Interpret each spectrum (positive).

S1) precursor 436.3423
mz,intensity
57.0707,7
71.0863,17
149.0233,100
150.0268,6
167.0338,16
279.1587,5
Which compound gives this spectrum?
Ion C26H46NO4+, likely [M+NH4]+ of C26H42O4; structure open. Eluted at 673 s.
Structure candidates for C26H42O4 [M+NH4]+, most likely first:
  Dinonyl phthalate, CCCCCCCCCOC(=O)c1ccccc1C(=O)OCCCCCCCCC, p=0.11
  Octyl decyl phthalate, CCCCCCCCCCOC(=O)c1ccccc1C(=O)OCCCCCCCC, p=0.05
  1-O-heptyl 2-O-undecyl benzene-1,2-dicarboxylate, CCCCCCCCCCCOC(=O)c1ccccc1C(=O)OCCCCCCC, p=0.04
  bis(2-ethylheptyl) benzene-1,2-dicarboxylate, CCCCCC(CC)COC(=O)c1ccccc1C(=O)OCC(CC)CCCCC, p=0.03
  something else, p=0.77
Peak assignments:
  m/z 279.1587 C16H23O4+
  m/z 167.0338 C8H7O4+
  m/z 149.0233 C8H5O3+
  m/z 71.0863 C5H11+
  m/z 57.0707 C4H9+

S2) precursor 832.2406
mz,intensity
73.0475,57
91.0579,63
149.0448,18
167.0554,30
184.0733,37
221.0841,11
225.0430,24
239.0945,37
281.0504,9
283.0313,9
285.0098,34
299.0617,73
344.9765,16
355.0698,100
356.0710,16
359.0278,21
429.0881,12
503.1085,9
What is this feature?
Reads as siloxane background ion. Eluted at 673 s.

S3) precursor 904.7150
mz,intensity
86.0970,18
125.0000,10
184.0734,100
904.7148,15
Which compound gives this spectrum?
Ion C54H99NO7P+, likely [M+H]+ of C54H98NO7P; structure open. Eluted at 674 s.
Peak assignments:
  m/z 904.7148 C54H99NO7P+ precursor
  m/z 184.0734 C5H15NO4P+
  m/z 125.0000 C2H6O4P+
  m/z 86.0970 C5H12N+

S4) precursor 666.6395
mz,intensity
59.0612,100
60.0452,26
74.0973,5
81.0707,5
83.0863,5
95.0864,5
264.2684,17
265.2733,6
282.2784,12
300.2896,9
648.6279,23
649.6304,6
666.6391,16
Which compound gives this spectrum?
Composition C42H84NO4+; not identified further. Some main peaks are unassigned, so the spectrum may be mixed. Eluted at 674 s.

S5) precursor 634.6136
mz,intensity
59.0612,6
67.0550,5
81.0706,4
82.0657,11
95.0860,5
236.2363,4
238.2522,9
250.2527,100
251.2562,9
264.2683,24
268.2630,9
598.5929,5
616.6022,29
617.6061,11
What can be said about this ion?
Ion C41H80NO3+, likely [M+H]+ of C41H79NO3; structure open. Eluted at 674 s.
Peak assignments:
  m/z 616.6022 C41H78NO2+ loss of H2O
  m/z 598.5929 C41H76NO+ loss of 2 H2O
  m/z 268.2630 C17H34NO+
  m/z 264.2683 C18H34N+
  m/z 250.2527 C17H32N+
  m/z 95.0860 C7H11+
  m/z 82.0657 C5H8N+
  m/z 81.0706 C6H9+
  m/z 67.0550 C5H7+

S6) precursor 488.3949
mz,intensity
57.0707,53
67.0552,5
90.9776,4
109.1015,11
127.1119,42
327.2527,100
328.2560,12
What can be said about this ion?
Best ion formula, uncertain: C27H54NO6+. Eluted at 674 s.
Peak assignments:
  m/z 327.2527 C19H35O4+
  m/z 127.1119 C8H15O+
  m/z 109.1015 C8H13+
  m/z 67.0552 C5H7+
  m/z 57.0707 C4H9+

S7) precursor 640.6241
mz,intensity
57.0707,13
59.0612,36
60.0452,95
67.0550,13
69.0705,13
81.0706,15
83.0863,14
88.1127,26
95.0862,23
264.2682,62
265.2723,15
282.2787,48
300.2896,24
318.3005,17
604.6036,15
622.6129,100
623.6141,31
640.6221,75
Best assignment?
A weak lead: Cer 40:0;O3, C40H81NO4, [M+H]+. Eluted at 675 s.
Peak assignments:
  m/z 640.6221 C40H82NO4+ precursor
  m/z 622.6129 C40H80NO3+ loss of H2O
  m/z 604.6036 C40H78NO2+ loss of 2 H2O
  m/z 318.3005 C18H40NO3+
  m/z 300.2896 C18H38NO2+
  m/z 282.2787 C18H36NO+
  m/z 264.2682 C18H34N+
  m/z 95.0862 C7H11+
  m/z 88.1127 C5H14N+
  m/z 83.0863 C6H11+
  m/z 81.0706 C6H9+
  m/z 69.0705 C5H9+
  m/z 67.0550 C5H7+
  m/z 60.0452 C2H6NO+
  m/z 57.0707 C4H9+

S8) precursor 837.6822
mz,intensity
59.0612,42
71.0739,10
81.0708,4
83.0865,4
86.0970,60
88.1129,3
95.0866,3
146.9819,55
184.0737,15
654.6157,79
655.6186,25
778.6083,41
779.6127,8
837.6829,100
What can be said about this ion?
Ion C47H95N2NaO6P+, likely [M+Na]+ of C47H95N2O6P; structure open. Eluted at 676 s.
Peak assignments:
  m/z 837.6829 C47H95N2NaO6P+ precursor
  m/z 778.6083 C44H86NNaO6P+ loss of C3H9N
  m/z 146.9819 C2H5NaO4P+
  m/z 95.0866 C7H11+
  m/z 88.1129 C5H14N+
  m/z 86.0970 C5H12N+
  m/z 83.0865 C6H11+
  m/z 81.0708 C6H9+
  m/z 59.0612 C2H7N2+

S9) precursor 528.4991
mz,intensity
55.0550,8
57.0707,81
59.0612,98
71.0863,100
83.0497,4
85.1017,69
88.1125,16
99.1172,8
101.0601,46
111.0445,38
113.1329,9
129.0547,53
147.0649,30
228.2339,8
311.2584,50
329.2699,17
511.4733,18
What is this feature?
Ion C32H66NO4+, likely [M+NH4]+ of C32H62O4; structure open. Eluted at 676 s.
Structure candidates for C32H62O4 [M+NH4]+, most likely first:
  bis(11-methyldodecyl) hexanedioate, CC(C)CCCCCCCCCCOC(=O)CCCCC(=O)OCCCCCCCCCCC(C)C, p=0.16
  ditridecyl hexanedioate, CCCCCCCCCCCCCOC(=O)CCCCC(=O)OCCCCCCCCCCCCC, p=0.12
  something else, p=0.72
Peak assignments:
  m/z 511.4733 C32H63O4+ loss of NH3
  m/z 329.2699 C19H37O4+
  m/z 228.2339 C14H30NO+
  m/z 147.0649 C6H11O4+
  m/z 129.0547 C6H9O3+
  m/z 113.1329 C8H17+
  m/z 111.0445 C6H7O2+
  m/z 101.0601 C5H9O2+
  m/z 99.1172 C7H15+
  m/z 85.1017 C6H13+
  m/z 83.0497 C5H7O+
  m/z 71.0863 C5H11+
  m/z 57.0707 C4H9+
  m/z 55.0550 C4H7+

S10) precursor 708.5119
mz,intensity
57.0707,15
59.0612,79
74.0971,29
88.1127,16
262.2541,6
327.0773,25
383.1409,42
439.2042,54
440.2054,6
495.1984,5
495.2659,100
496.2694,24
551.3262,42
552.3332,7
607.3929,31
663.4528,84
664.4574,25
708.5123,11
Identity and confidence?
Small ions: 88.1127 C5H14N+, 74.0971 C4H12N+, 59.0612 C2H7N2+, 57.0707 C4H9+. Eluted at 678 s.

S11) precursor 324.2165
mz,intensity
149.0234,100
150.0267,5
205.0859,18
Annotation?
Tentatively 2-O-(3-methylbutyl) 1-O-pentyl benzene-1,2-dicarboxylate, CCCCCOC(=O)c1ccccc1C(=O)OCCC(C)C or a related isomer (C18H26O4, [M+NH4]+). Class: Benzene and substituted derivatives. Eluted at 680 s.
Peak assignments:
  m/z 149.0234 C8H5O3+

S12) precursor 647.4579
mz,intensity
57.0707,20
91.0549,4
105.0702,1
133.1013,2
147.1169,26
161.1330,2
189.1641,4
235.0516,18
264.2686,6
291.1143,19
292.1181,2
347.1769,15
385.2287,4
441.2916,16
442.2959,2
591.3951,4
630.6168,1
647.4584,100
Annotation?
Tentatively Irgafos 168, CC(C)(C)c1ccc(OP(Oc2ccc(C(C)(C)C)cc2C(C)(C)C)Oc2ccc(C(C)(C)C)cc2C(C)(C)C)c(C(C)(C)C)c1 (C42H63O3P, [M+H]+). Eluted at 680 s.
Structure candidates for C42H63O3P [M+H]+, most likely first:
  Irgafos 168, CC(C)(C)c1ccc(OP(Oc2ccc(C(C)(C)C)cc2C(C)(C)C)Oc2ccc(C(C)(C)C)cc2C(C)(C)C)c(C(C)(C)C)c1, p=0.50
  tris(3,5-ditert-butylphenyl) phosphite, CC(C)(C)c1cc(OP(Oc2cc(C(C)(C)C)cc(C(C)(C)C)c2)Oc2cc(C(C)(C)C)cc(C(C)(C)C)c2)cc(C(C)(C)C)c1, p=0.07
  something else, p=0.43
Peak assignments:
  m/z 647.4584 C42H64O3P+ precursor
  m/z 591.3951 C38H56O3P+ loss of C4H8
  m/z 347.1769 C20H28O3P+
  m/z 291.1143 C16H20O3P+
  m/z 235.0516 C12H12O3P+
  m/z 189.1641 C14H21+
  m/z 161.1330 C12H17+
  m/z 147.1169 C11H15+
  m/z 133.1013 C10H13+
  m/z 105.0702 C8H9+
  m/z 91.0549 C7H7+
  m/z 57.0707 C4H9+

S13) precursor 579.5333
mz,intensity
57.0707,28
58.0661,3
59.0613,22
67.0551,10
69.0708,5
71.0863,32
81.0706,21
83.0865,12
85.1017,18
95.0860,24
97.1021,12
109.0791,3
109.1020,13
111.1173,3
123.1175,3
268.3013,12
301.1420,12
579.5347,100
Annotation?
Ion C37H71O4+, likely [M+H-H2O]+ of C37H72O5; structure open. A better scan would help confirm this. Eluted at 681 s.
Peak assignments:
  m/z 579.5347 C37H71O4+ precursor
  m/z 123.1175 C9H15+
  m/z 111.1173 C8H15+
  m/z 109.1020 C8H13+
  m/z 97.1021 C7H13+
  m/z 95.0860 C7H11+
  m/z 85.1017 C6H13+
  m/z 83.0865 C6H11+
  m/z 81.0706 C6H9+
  m/z 71.0863 C5H11+
  m/z 69.0708 C5H9+
  m/z 67.0551 C5H7+
  m/z 57.0707 C4H9+

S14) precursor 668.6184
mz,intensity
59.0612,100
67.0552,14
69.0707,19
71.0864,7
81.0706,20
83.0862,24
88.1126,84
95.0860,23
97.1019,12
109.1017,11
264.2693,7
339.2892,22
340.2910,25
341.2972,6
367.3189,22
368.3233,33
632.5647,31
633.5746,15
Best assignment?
Composition C41H82NO5+; not identified further. Eluted at 682 s.
Peak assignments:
  m/z 339.2892 C21H39O3+
  m/z 264.2693 C18H34N+
  m/z 109.1017 C8H13+
  m/z 97.1019 C7H13+
  m/z 95.0860 C7H11+
  m/z 83.0862 C6H11+
  m/z 81.0706 C6H9+
  m/z 71.0864 C5H11+
  m/z 69.0707 C5H9+
  m/z 67.0552 C5H7+

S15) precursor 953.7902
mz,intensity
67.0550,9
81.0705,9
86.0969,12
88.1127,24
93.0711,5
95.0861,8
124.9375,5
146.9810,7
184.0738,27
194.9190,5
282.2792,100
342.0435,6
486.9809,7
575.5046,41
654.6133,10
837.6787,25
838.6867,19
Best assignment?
Best ion formula, uncertain: C59H105N2O7+. Another ion of the same compound would help confirm this. Eluted at 682 s.
Peak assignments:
  m/z 837.6787 C52H89N2O6+
  m/z 654.6133 C48H78+•
  m/z 282.2792 C18H36NO+
  m/z 184.0738 C9H12O4+•
  m/z 95.0861 C7H11+
  m/z 93.0711 C7H9+
  m/z 88.1127 C5H14N+
  m/z 86.0969 C5H12N+
  m/z 81.0705 C6H9+
  m/z 67.0550 C5H7+

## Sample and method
Organism or sample type: Homo sapiens
Extract: chloroform/methanol (2:1)
Material: plasma
Study: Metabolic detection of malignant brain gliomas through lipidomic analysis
